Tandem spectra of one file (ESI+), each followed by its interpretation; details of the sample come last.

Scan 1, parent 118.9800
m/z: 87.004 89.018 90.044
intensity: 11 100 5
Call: Likely inorganic or metal-containing ion. A better scan would help confirm this. Confidence 0.78. RT = 10.3 min

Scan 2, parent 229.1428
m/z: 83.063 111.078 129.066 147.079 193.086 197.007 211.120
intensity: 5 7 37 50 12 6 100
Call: Tentative composition C12H21O4+. A better scan would help confirm this. Some main peaks are unassigned, so the spectrum may be mixed. RT = 10.3 min

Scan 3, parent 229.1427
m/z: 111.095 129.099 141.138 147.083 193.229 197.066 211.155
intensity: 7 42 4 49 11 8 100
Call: Tentative composition C12H21O4+. A better scan would help confirm this. Some main peaks are unassigned, so the spectrum may be mixed. RT = 10.3 min

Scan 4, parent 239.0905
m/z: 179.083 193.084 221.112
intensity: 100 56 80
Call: Tentative composition C12H15O5+. A better scan would help confirm this. Some main peaks are unassigned, so the spectrum may be mixed. RT = 10.3 min

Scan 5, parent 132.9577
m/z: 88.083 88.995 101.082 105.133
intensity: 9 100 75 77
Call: Likely inorganic or metal-containing ion. A better scan would help confirm this. Confidence 0.71. RT = 10.3 min

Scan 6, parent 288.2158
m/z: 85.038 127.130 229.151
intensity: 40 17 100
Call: Tentative composition C15H30NO4+. A better scan would help confirm this. Some main peaks are unassigned, so the spectrum may be mixed. RT = 10.3 min

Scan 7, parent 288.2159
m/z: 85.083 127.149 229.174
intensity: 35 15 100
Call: Tentative composition C15H30NO4+. A better scan would help confirm this. Some main peaks are unassigned, so the spectrum may be mixed. RT = 10.3 min

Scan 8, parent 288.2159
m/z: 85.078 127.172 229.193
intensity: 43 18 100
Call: Tentative composition C15H30NO4+. A better scan would help confirm this. Some main peaks are unassigned, so the spectrum may be mixed. RT = 10.3 min

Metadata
Species: Homo sapiens
MS platform: LTQ Orbitrap Velos (Thermo Scientific)
Material: maternal plasma
Dataset: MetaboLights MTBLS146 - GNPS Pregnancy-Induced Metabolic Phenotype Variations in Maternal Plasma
